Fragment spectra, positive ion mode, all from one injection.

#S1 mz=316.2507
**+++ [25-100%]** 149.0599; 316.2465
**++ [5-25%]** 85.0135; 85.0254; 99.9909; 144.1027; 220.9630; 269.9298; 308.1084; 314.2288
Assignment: Best ion formula, uncertain: C17H34NO4+. A better scan would help confirm this. Estimated probability 0.81. Observed at 4.3 min.
Assigned peaks: 144.1027 C7H14NO2+; 149.0599 C9H9O2+; 316.2465 precursor

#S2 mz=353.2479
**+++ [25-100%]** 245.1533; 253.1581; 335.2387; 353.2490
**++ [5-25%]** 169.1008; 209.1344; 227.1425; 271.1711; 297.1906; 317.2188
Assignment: Best ion formula, uncertain: C24H33O2+. May be an in-source fragment. Observed at 4.2 min.

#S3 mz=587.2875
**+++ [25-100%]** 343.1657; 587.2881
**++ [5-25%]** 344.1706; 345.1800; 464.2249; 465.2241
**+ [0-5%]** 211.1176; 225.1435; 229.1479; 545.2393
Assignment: Best ion formula, uncertain: C33H39N4O6+. Estimated probability 0.79. Observed at 3.5 min.
Possible structures for C33H38N4O6 [M+H]+ (probability): C=CC1=C(C)C(Cc2[nH]c(C=c3[nH]c(=CC4=NC(=O)C(C)C4=CC)c(C)c3CCC(=O)O)c(CCC(=O)O)c2C)NC1=O, p=0.08; Phycourobilin, C=CC1=C(C)C(CC2=NC(=Cc3[nH]c(CC4NC(=O)C(C)=C4C=C)c(C)c3CCC(=O)O)C(CCC(=O)O)=C2C)NC1=O, p=0.06; not listed, p=0.86
Assigned peaks: 343.1657 C19H23N2O4+; 345.1800 C19H25N2O4+; 464.2249 C31H30NO3+; 465.2241 C28H33O6+; 587.2881 precursor

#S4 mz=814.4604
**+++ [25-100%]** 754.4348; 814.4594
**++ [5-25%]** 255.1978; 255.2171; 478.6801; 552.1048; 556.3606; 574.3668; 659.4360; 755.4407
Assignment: Precursor loses C2H4O2 to 754.4348. Observed at 3.0 min.

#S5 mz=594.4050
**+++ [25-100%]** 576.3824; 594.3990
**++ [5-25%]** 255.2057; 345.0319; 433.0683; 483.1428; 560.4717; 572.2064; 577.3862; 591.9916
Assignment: Best ion formula, uncertain: C33H56NO8+. A better scan would help confirm this. Much of the strong signal is not assigned to this ion. Observed at 3.1 min.

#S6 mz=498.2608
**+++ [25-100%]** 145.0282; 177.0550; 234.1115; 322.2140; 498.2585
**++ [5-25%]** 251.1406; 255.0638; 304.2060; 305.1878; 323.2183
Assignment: C27H36N3O6+; most likely C27H35N3O6 as [M+H]+. No structure assigned. Class: Cinnamic acids and derivatives. A better scan would help confirm this. Estimated probability 0.93. Observed at 2.9 min.
Possible structures for C27H35N3O6 [M+H]+ (probability): COc1cc(C=CC(=O)NCCCN(CCCCN)C(=O)C=Cc2ccc(O)c(OC)c2)ccc1O, p=0.26; Di-feruloyl-spermidine, COc1cc(C=CC(=O)NCCCCNCCCNC(=O)C=Cc2ccc(O)c(OC)c2)ccc1O, p=0.16; COc1cc(C=CC(=O)NCCCCN(CCCN)C(=O)C=Cc2ccc(O)c(OC)c2)ccc1O, p=0.04; not listed, p=0.54
Assigned peaks: 145.0282 C9H5O2+; 177.0550 C10H9O3+; 234.1115 C13H16NO3+; 251.1406 C13H19N2O3+; 304.2060 C22H26N+; 322.2140 C17H28N3O3+; 498.2585 precursor

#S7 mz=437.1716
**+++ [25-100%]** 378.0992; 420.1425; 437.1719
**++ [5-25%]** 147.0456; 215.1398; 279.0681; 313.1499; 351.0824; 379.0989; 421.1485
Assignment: Precursor loses NH3 to 420.1425, C3H9N to 378.0992. Observed at 3.2 min.

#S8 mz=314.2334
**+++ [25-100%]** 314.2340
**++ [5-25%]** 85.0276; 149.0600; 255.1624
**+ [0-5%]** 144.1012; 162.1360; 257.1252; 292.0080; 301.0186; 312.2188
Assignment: Best ion formula, uncertain: C17H32NO4+. Class: Fatty Acyls. Estimated probability 0.65. Observed at 4.0 min.
Assigned peaks: 85.0276 C4H5O2+; 144.1012 C7H14NO2+; 149.0600 C9H9O2+; 314.2340 precursor

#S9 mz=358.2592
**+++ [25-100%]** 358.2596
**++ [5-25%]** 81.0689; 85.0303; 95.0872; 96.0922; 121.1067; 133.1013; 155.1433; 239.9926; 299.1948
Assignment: Best ion formula, uncertain: C19H36NO5+. Observed at 4.1 min.

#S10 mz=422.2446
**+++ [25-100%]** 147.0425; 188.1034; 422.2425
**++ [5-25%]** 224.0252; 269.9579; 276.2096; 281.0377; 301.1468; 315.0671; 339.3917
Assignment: Best ion formula, uncertain: C25H32N3O3+. Observed at 3.2 min.

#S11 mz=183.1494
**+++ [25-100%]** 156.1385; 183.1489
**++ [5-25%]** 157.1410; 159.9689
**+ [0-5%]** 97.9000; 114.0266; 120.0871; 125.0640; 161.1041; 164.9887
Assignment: C10H19N2O+; most likely C10H18N2O as [M+H]+. No structure assigned. A better scan would help confirm this. Estimated probability 0.86. Observed at 3.0 min.
Assigned peaks: 156.1385 C9H18NO+ (loss of HCN); 183.1489 precursor

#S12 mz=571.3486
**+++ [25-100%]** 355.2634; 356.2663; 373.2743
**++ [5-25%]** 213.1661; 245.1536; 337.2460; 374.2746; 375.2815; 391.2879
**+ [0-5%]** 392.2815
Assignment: Composition C30H51O10+; not identified further. Much of the strong signal is not assigned to this ion. Observed at 4.2 min.

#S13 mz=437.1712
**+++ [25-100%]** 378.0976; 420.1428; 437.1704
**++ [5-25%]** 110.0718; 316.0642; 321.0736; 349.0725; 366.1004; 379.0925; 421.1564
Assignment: Precursor loses NH3 to 420.1428, C3H9N to 378.0976. Observed at 3.2 min.

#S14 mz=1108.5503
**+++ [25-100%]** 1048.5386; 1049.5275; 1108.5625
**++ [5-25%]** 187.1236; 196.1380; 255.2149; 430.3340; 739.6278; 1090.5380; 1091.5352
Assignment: Precursor loses H2O to 1090.5380. Observed at 3.2 min.

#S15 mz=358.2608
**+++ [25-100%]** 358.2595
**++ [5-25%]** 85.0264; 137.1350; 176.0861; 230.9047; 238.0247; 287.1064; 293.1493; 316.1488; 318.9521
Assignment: Best ion formula, uncertain: C19H36NO5+. A better scan would help confirm this. Observed at 4.0 min.

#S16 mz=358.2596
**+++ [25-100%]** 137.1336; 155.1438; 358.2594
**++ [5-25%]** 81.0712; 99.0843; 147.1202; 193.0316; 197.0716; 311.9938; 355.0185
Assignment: Best ion formula, uncertain: C19H36NO5+. Observed at 4.1 min.

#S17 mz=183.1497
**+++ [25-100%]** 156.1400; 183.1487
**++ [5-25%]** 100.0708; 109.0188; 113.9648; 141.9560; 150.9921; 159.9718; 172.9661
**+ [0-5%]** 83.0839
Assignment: Composition C10H19N2O+; not identified further. A better scan would help confirm this. Much of the strong signal is not assigned to this ion. Observed at 3.1 min.

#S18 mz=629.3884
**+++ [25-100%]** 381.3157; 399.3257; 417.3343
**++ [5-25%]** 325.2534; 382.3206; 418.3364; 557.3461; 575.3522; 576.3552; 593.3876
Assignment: Best ion formula, uncertain: C33H57O11+. Observed at 4.3 min.

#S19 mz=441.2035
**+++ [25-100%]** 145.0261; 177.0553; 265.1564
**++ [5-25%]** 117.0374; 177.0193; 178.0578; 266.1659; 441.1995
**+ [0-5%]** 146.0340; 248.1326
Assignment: Likely Diferuloyl putrescine, COc1cc(C=CC(=O)NCCCCNC(=O)C=Cc2ccc(O)c(OC)c2)ccc1O (C24H28N2O6, [M+H]+). Class: Cinnamic acids and derivatives. Estimated probability 0.80. Observed at 3.4 min.
Possible structures for C24H28N2O6 [M+H]+ (probability): Diferuloyl putrescine, COc1cc(C=CC(=O)NCCCCNC(=O)C=Cc2ccc(O)c(OC)c2)ccc1O, p=0.80; not listed, p=0.20
Assigned peaks: 177.0193 C9H5O4+; 177.0553 C10H9O3+ feruloyl acylium; 265.1564 C14H21N2O3+ (piece *NCCCCNC(=O)C=Cc1ccc(O)c(OC)c1); 441.1995 precursor

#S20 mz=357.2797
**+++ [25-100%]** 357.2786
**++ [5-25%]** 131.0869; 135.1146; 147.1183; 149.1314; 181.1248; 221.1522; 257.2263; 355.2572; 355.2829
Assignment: Best ion formula, uncertain: C24H37O2+. Observed at 4.4 min.

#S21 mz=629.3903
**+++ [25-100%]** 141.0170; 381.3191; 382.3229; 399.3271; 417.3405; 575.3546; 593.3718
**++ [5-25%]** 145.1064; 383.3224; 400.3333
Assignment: Best ion formula, uncertain: C33H57O11+. Class: Steroids and steroid derivatives. Estimated probability 0.88. Observed at 4.3 min.
Assigned peaks: 141.0170 C6H5O4+; 399.3271 C27H43O2+; 575.3546 C33H51O8+ (loss of 3 H2O); 593.3718 C33H53O9+ (loss of 2 H2O)

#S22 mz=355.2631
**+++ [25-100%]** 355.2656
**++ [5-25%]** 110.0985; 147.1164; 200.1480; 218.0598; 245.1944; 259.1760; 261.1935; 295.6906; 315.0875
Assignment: Best ion formula, uncertain: C24H35O2+. Observed at 4.0 min.

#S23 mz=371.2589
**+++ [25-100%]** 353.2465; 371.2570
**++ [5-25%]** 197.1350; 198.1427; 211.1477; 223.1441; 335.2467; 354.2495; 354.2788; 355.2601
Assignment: Composition C24H35O3+; not identified further. Observed at 4.2 min.

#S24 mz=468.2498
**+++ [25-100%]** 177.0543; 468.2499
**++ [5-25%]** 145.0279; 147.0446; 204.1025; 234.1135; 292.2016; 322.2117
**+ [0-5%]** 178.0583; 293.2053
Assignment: [M+H]+ of C26H33N3O5; a weak lead is COc1cc(C=CC(=O)NCCCCN(CCCN)C(=O)C=Cc2ccc(O)cc2)ccc1O or something close to it. Class: Cinnamic acids and derivatives. Estimated probability 0.53. Observed at 2.9 min.
Possible structures for C26H33N3O5 [M+H]+ (probability): COc1cc(C=CC(=O)NCCCCN(CCCN)C(=O)C=Cc2ccc(O)cc2)ccc1O, p=0.12; COc1cc(C=CC(=O)NCCCCNCCCNC(=O)C=Cc2ccc(O)cc2)ccc1O, p=0.11; COc1cc(C=CC(=O)N(CCCCN)CCCNC(=O)C=Cc2ccc(O)cc2)ccc1O, p=0.10; COc1cc(C=CC(=O)NCCCNCCCCNC(=O)C=Cc2ccc(O)cc2)ccc1O, p=0.05; not listed, p=0.62
Assigned peaks: 145.0279 C9H5O2+; 147.0446 C9H7O2+; 177.0543 C10H9O3+; 204.1025 C12H14NO2+; 234.1135 C13H16NO3+; 292.2016 C16H26N3O2+; 322.2117 C17H28N3O3+; 468.2499 precursor

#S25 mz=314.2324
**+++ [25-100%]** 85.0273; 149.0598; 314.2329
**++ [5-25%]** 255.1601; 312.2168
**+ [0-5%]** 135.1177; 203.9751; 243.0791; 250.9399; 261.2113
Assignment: Best ion formula, uncertain: C17H32NO4+. Class: Fatty Acyls. Estimated probability 0.56. Observed at 4.0 min.
Assigned peaks: 85.0273 C4H5O2+; 135.1177 C10H15+; 149.0598 C9H9O2+; 255.1601 C14H23O4+ (loss of C3H9N); 314.2329 precursor

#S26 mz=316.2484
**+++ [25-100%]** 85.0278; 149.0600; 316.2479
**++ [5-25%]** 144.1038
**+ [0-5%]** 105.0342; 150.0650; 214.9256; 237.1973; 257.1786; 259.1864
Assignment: Best ion formula, uncertain: C17H34NO4+. A better scan would help confirm this. Estimated probability 0.83. Observed at 4.3 min.
Assigned peaks: 85.0278 C4H5O2+; 105.0342 C7H5O+; 149.0600 C9H9O2+; 316.2479 precursor

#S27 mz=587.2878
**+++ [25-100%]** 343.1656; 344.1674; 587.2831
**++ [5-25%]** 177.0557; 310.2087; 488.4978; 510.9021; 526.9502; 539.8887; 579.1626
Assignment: Best ion formula, uncertain: C33H39N4O6+. Estimated probability 0.67. Observed at 3.5 min.
Assigned peaks: 177.0557 C10H9O3+; 343.1656 C19H23N2O4+; 587.2831 precursor

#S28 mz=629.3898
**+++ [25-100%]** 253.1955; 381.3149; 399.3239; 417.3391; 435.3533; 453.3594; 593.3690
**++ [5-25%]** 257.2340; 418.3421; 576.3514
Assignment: Best ion formula, uncertain: C33H57O11+. Class: Steroids and steroid derivatives. Estimated probability 0.80. Observed at 4.2 min.
Assigned peaks: 253.1955 C19H25+; 399.3239 C27H43O2+; 417.3391 C27H45O3+; 453.3594 C27H49O5+; 593.3690 C33H53O9+ (loss of 2 H2O)

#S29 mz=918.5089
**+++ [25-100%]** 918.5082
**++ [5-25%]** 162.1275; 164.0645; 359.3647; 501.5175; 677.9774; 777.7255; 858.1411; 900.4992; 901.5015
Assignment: Precursor loses H2O to 900.4992. Fragments with one fitting formula: 162.1275 C11H16N+. Observed at 3.1 min.

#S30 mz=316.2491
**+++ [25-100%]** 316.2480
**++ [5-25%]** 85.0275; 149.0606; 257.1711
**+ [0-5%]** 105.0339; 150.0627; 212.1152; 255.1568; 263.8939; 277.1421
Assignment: Best ion formula, uncertain: C17H34NO4+. Class: Fatty Acyls. Estimated probability 0.84. Observed at 4.3 min.
Assigned peaks: 85.0275 C4H5O2+; 105.0339 C7H5O+; 149.0606 C9H9O2+; 316.2480 precursor

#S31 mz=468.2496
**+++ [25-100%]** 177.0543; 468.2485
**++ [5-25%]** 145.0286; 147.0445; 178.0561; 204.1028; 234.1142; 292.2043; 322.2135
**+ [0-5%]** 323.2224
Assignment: [M+H]+ of C26H33N3O5; a weak lead is COc1cc(C=CC(=O)NCCCCN(CCCN)C(=O)C=Cc2ccc(O)cc2)ccc1O or something close to it. Class: Cinnamic acids and derivatives. Estimated probability 0.52. Observed at 2.9 min.
Possible structures for C26H33N3O5 [M+H]+ (probability): COc1cc(C=CC(=O)NCCCCN(CCCN)C(=O)C=Cc2ccc(O)cc2)ccc1O, p=0.12; COc1cc(C=CC(=O)NCCCCNCCCNC(=O)C=Cc2ccc(O)cc2)ccc1O, p=0.11; COc1cc(C=CC(=O)N(CCCCN)CCCNC(=O)C=Cc2ccc(O)cc2)ccc1O, p=0.10; COc1cc(C=CC(=O)NCCCNCCCCNC(=O)C=Cc2ccc(O)cc2)ccc1O, p=0.05; not listed, p=0.62
Assigned peaks: 145.0286 C9H5O2+; 147.0445 C9H7O2+; 177.0543 C10H9O3+; 204.1028 C12H14NO2+; 234.1142 C13H16NO3+; 322.2135 C17H28N3O3+; 468.2485 precursor

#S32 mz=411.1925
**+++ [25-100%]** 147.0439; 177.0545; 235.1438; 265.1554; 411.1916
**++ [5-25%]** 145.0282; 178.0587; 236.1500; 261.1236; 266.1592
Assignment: Likely COc1cc(C=CC(=O)NCCCCNC(=O)C=Cc2ccc(O)cc2)ccc1O (C23H26N2O5, [M+H]+). Class: Cinnamic acids and derivatives. Estimated probability 0.72. Observed at 3.4 min.
Possible structures for C23H26N2O5 [M+H]+ (probability): COc1cc(C=CC(=O)NCCCCNC(=O)C=Cc2ccc(O)cc2)ccc1O, p=0.72; Coumaroyl feruloylputrescine, COc1cc(C=CC(=O)N(CCCCN)C(=O)C=Cc2ccc(O)cc2)ccc1O, p=0.04; not listed, p=0.24
Assigned peaks: 145.0282 C9H5O2+; 147.0439 C9H7O2+ coumaroyl acylium; 177.0545 C10H9O3+ feruloyl acylium; 235.1438 C13H19N2O2+ (piece *NCCCCNC(=O)C=Cc1ccc(O)cc1); 261.1236 C14H17N2O3+; 265.1554 C14H21N2O3+; 411.1916 precursor

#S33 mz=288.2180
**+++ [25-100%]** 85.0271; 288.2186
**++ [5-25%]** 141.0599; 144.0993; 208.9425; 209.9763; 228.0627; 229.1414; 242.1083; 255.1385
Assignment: Composition C15H30NO4+; not identified further. Observed at 3.6 min.

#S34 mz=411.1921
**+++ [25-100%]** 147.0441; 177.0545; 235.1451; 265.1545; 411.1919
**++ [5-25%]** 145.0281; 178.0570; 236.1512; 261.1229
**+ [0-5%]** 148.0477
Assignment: Likely COc1cc(C=CC(=O)NCCCCNC(=O)C=Cc2ccc(O)cc2)ccc1O (C23H26N2O5, [M+H]+). Estimated probability 0.71. Observed at 3.4 min.
Possible structures for C23H26N2O5 [M+H]+ (probability): COc1cc(C=CC(=O)NCCCCNC(=O)C=Cc2ccc(O)cc2)ccc1O, p=0.71; Coumaroyl feruloylputrescine, COc1cc(C=CC(=O)N(CCCCN)C(=O)C=Cc2ccc(O)cc2)ccc1O, p=0.04; not listed, p=0.25
Assigned peaks: 145.0281 C9H5O2+; 147.0441 C9H7O2+ coumaroyl acylium; 177.0545 C10H9O3+ feruloyl acylium; 235.1451 C13H19N2O2+ (piece *NCCCCNC(=O)C=Cc1ccc(O)cc1); 261.1229 C14H17N2O3+; 265.1545 C14H21N2O3+; 411.1919 precursor

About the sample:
Organism or sample type: Homo sapiens
Mass spectrometer: impact
Study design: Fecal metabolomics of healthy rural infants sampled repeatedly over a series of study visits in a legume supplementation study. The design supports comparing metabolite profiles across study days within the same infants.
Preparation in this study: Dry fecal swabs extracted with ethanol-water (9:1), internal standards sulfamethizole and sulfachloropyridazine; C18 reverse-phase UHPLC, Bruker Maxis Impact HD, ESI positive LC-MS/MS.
Run details: clinical group: healthy; method: C18 reverse phase, ESI positive, Maxis Impact HD; material: feces; extract: ethanol-water (9:1)
Title: Malawi Legume Study
Keywords: Stool, metabolomics
